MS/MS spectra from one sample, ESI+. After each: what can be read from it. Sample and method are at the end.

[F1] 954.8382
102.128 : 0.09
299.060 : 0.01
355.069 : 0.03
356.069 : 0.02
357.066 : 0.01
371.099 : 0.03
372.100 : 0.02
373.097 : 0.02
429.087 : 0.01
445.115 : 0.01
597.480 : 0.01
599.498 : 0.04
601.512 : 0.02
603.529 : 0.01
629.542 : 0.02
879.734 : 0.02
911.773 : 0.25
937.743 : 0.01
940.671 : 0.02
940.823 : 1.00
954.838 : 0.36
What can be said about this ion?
Best ion formula, uncertain: C61H110NO6+. The selected precursor is its M+2 isotope peak. RT = 607 s

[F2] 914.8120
88.113 : 0.12
313.273 : 0.01
339.289 : 0.02
547.465 : 0.02
549.485 : 0.07 <C35H65O4+>
573.485 : 0.09 <C37H65O4+>
575.498 : 0.12
577.513 : 0.01
595.469 : 0.02
597.484 : 0.06
599.501 : 0.06 <C39H67O4+>
601.514 : 0.08 <C39H69O4+>
603.532 : 1.00 <C39H71O4+>
605.547 : 0.02
615.493 : 0.05
621.485 : 0.05
623.500 : 0.03
649.515 : 0.01
877.721 : 0.07
879.736 : 0.01
894.750 : 0.57
897.747 : 0.18
What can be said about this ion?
Best ion formula, uncertain: C58H108NO6+. RT = 604 s

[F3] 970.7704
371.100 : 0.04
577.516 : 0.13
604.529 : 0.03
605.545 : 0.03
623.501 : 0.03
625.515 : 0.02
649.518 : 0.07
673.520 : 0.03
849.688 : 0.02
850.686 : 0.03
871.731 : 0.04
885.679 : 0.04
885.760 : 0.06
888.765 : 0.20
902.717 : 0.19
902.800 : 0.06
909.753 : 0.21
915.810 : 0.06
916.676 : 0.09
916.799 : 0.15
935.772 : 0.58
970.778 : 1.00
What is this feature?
Best ion formula, uncertain: C63H102NO6+. The selected precursor is its M+2 isotope peak. RT = 599 s

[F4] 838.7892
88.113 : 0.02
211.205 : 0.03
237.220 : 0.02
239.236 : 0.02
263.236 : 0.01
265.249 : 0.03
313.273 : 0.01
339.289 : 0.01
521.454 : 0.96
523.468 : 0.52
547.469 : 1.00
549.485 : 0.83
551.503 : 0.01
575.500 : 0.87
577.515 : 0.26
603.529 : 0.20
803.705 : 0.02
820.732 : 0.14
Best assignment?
Best ion formula, uncertain: C52H104NO6+. Much of the strong signal is not assigned to this ion. RT = 608 s

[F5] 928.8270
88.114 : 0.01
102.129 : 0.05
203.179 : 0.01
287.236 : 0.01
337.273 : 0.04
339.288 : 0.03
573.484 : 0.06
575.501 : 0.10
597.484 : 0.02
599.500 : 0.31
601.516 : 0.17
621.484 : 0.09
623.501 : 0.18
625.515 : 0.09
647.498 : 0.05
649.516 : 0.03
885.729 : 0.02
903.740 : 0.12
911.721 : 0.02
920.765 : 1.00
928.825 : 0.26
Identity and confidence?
Best ion formula, uncertain: C59H110NO6+. Much of the strong signal is not assigned to this ion. RT = 605 s

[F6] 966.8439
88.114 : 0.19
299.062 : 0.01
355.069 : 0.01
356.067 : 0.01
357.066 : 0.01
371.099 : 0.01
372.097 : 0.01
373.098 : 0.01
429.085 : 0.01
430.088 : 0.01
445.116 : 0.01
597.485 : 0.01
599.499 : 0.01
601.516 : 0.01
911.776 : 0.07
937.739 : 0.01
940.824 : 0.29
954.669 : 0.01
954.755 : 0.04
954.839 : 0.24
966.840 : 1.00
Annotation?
Best ion formula, uncertain: C62H112NO6+. This scan alone may not settle the call. RT = 607 s

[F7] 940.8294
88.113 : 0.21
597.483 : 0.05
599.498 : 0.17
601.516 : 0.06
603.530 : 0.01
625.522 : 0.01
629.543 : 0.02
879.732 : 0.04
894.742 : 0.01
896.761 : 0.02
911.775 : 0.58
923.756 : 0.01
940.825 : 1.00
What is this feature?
The ion is C60H110NO6+. This scan alone may not settle the call. RT = 606 s

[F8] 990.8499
88.113 : 0.02
337.271 : 0.02
339.288 : 0.02
599.499 : 0.07
601.515 : 0.29 <C39H69O4+>
623.498 : 0.02
625.517 : 0.12 <C41H69O4+>
647.500 : 0.08 <C43H67O4+>
649.514 : 0.09 <C43H69O4+>
673.514 : 0.01
929.753 : 0.09
946.781 : 1.00 <C61H104NO6+>
990.841 : 0.11 <C64H112NO6+ (precursor)>
What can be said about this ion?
Best ion formula, uncertain: C64H112NO6+. This scan alone may not settle the call. (p = 0.70). RT = 609 s

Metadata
Study design: Human plasma lipidomics after dietary interventions: a saturated versus monounsaturated fat diet for 4 weeks, or overfeeding for 2 weeks. Runs are mostly individual plasma samples plus reference pooled samples.
Run type: pooled QC
Dataset: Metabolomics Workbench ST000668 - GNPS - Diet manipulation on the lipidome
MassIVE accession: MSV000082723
